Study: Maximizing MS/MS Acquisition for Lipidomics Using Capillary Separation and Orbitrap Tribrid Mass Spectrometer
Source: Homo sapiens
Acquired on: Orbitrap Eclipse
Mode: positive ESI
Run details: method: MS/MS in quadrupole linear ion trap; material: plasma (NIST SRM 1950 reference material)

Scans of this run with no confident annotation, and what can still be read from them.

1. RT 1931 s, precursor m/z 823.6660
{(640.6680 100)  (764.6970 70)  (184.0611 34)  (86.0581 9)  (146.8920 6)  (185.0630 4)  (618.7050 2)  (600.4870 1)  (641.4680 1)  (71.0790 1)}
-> Ion formula C46H93N2NaO6P+; adduct and structure open. A better scan would help confirm this.

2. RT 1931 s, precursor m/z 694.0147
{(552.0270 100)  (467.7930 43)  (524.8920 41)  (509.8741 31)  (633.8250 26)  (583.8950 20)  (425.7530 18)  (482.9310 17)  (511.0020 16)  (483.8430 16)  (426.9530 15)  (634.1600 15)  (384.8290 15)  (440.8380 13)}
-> Reads as inorganic or metal-containing ion. Estimated probability 0.65.

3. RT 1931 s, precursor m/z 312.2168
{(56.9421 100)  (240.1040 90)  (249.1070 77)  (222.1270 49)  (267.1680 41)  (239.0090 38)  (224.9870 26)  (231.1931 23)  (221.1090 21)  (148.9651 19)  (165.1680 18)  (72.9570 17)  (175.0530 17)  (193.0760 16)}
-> Ion formula probably C17H30NO4+. Some main peaks are unassigned, so the spectrum may be mixed.

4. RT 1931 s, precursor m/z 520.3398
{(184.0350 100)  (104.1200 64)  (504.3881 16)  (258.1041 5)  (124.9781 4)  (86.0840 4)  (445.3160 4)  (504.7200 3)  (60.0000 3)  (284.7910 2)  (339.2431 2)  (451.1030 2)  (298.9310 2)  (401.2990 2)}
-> Ion formula C26H51NO7P+; adduct and structure open. A better scan would help confirm this.

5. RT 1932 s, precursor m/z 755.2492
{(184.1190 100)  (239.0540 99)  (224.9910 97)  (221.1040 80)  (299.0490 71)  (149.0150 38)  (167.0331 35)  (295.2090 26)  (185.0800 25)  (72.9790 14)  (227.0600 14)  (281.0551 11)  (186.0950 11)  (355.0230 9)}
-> Reads as siloxane background ion. A better scan would help confirm this. Estimated probability 0.93.

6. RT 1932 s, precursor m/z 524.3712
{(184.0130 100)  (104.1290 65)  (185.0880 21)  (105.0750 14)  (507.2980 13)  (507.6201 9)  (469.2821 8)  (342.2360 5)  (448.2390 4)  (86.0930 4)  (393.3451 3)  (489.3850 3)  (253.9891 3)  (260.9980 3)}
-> Ion formula probably C26H55NO7P+.

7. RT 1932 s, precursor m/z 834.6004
{(184.0970 100)(C9H14NO3+)  (651.5681 15)  (775.6011 8)  (86.0910 7)  (629.5930 4)  (146.9061 3)  (125.0560 2)  (185.0921 2)  (650.7050 1)  (314.3390 1)}
-> A weak lead: PC 40:6, C48H84NO8P, [M+H]+. Estimated probability 0.64.

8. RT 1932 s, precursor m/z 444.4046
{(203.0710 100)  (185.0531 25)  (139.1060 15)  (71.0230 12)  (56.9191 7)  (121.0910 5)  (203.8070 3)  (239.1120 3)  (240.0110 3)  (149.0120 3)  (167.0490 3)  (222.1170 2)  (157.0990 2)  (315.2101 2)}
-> Ion formula C26H54NO4+; adduct and structure open. A better scan would help confirm this.

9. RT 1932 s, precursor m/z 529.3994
{(184.0150 100)  (104.0011 69)  (511.3871 14)(C32H51N2O3+ loss of H2O)  (102.1190 7)  (86.0721 4)  (346.2430 3)  (258.0900 3)  (473.3250 2)  (202.1120 1)  (393.2701 1)  (85.0131 1)}
-> Ion formula probably C32H53N2O4+. Estimated probability 0.58.

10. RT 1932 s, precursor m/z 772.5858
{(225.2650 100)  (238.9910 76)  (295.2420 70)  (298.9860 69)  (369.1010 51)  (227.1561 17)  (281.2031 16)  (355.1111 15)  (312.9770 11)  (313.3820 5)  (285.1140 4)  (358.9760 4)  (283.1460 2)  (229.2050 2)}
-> Ion formula probably C43H83NO8P+. A better scan would help confirm this.

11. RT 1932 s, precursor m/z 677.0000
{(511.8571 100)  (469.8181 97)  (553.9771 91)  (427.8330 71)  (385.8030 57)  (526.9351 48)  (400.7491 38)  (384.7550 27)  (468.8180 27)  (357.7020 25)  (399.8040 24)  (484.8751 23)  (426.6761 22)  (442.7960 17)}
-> Reads as inorganic or metal-containing ion. Estimated probability 0.65.

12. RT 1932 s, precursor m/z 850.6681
{(184.1010 100)  (791.6661 22)(C49H92O5P+ loss of CHNO2)  (667.6411 16)  (86.0911 10)  (645.6990 7)  (146.8500 4)  (666.7151 2)  (85.0570 2)  (71.0670 2)  (124.9470 1)  (792.3020 1)  (564.5281 1)}
-> Ion formula probably C50H93NO7P+. A better scan would help confirm this. Estimated probability 0.86.

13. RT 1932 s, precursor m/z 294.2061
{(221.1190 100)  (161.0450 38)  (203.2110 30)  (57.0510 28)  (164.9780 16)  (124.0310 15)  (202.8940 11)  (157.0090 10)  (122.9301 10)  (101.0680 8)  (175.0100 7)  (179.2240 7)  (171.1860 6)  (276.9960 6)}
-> Ion formula probably C17H28NO3+.

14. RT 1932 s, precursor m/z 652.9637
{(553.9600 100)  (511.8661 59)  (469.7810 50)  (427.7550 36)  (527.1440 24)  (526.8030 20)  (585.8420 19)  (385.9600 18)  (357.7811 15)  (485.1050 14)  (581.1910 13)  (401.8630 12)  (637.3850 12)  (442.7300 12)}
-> Reads as inorganic or metal-containing ion. Estimated probability 0.65.

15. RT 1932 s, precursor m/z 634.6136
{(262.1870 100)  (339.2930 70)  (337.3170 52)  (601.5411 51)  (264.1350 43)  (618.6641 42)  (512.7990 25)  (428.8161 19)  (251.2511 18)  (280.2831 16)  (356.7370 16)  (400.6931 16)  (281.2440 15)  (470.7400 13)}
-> Ion formula C41H80NO3+; adduct and structure open. A better scan would help confirm this. Some main peaks are unassigned, so the spectrum may be mixed.

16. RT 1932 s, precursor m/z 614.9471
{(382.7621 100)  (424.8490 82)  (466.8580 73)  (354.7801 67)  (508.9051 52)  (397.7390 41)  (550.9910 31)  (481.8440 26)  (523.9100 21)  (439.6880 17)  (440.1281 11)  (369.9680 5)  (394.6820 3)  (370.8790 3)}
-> Reads as inorganic or metal-containing ion. Estimated probability 0.65.

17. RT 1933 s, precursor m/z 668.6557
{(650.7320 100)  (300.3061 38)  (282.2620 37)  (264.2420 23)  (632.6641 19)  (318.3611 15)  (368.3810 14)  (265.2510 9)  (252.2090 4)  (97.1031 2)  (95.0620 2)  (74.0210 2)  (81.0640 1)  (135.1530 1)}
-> Ion formula probably C42H86NO4+. A better scan would help confirm this. Some main peaks are unassigned, so the spectrum may be mixed.

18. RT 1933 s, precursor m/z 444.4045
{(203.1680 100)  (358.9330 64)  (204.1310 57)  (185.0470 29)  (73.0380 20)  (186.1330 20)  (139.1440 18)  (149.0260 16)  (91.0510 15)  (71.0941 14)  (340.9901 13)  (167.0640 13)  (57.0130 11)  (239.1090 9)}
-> Ion formula probably C26H54NO4+. Some main peaks are unassigned, so the spectrum may be mixed.

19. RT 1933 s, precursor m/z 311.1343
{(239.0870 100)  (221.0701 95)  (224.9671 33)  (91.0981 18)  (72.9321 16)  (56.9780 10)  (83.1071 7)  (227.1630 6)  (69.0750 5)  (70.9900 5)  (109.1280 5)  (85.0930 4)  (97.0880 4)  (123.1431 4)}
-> Reads as siloxane background ion. A better scan would help confirm this. Estimated probability 0.93.

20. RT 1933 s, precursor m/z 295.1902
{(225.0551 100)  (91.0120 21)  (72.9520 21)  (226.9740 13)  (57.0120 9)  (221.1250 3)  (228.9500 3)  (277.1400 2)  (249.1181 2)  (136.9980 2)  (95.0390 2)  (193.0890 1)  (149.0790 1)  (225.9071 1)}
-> Reads as siloxane background ion. A better scan would help confirm this. Estimated probability 0.93.

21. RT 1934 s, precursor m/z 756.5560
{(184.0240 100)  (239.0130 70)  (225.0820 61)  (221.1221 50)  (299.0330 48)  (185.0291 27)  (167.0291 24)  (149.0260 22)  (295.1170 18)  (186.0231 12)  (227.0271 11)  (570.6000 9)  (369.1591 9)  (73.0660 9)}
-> Ion formula probably C42H79NO8P+. A better scan would help confirm this.

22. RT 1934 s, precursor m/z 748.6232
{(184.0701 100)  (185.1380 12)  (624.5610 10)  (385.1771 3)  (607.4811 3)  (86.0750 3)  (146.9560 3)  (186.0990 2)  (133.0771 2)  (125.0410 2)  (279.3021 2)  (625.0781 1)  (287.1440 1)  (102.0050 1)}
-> Ion formula probably C42H87NO7P+.

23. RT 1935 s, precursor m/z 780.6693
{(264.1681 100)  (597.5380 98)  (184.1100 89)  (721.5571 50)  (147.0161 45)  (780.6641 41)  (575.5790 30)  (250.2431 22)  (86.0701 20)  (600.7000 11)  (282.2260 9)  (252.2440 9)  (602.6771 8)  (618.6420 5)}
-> Ion formula probably C47H90NO7+. A better scan would help confirm this.

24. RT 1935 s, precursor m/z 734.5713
{(184.0370 100)(C4H11NO5P+)  (551.4130 35)  (185.0810 34)(C9H13O4+)  (607.4070 33)  (495.2501 30)  (663.4200 15)  (186.0081 10)(C7H7O4P+•)  (612.3730 7)  (74.0610 7)  (659.1540 6)  (262.2160 6)(C17H28NO+)  (612.7010 5)  (616.6970 4)  (264.2180 4)}
-> Ion formula probably C40H81NO8P+. Estimated probability 0.66.

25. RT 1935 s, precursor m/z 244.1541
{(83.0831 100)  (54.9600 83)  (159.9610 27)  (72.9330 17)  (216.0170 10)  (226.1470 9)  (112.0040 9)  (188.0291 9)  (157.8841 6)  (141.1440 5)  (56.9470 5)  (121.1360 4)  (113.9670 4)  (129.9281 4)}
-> Ion formula probably C12H22NO4+. Some main peaks are unassigned, so the spectrum may be mixed.

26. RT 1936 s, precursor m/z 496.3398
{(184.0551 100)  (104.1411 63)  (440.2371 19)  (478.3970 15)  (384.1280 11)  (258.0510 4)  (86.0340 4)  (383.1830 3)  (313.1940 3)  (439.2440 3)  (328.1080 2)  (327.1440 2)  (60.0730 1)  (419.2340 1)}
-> Ion formula probably C24H51NO7P+. A better scan would help confirm this. Some main peaks are unassigned, so the spectrum may be mixed.

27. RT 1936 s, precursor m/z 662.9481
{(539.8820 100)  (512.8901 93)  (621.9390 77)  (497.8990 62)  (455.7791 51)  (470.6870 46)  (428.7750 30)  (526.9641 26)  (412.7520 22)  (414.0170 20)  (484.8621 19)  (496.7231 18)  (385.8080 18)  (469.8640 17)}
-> Reads as inorganic or metal-containing ion. Estimated probability 0.65.

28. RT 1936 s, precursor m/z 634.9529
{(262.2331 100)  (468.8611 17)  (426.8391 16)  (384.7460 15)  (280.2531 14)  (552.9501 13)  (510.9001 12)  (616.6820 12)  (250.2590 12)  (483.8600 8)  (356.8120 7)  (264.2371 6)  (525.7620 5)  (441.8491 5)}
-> Reads as inorganic or metal-containing ion. Estimated probability 0.65.

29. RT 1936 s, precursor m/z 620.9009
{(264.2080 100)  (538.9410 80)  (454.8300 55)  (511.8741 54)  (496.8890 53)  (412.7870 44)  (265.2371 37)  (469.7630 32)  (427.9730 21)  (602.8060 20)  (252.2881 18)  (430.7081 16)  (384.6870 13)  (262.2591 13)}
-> Reads as inorganic or metal-containing ion. Estimated probability 0.65.
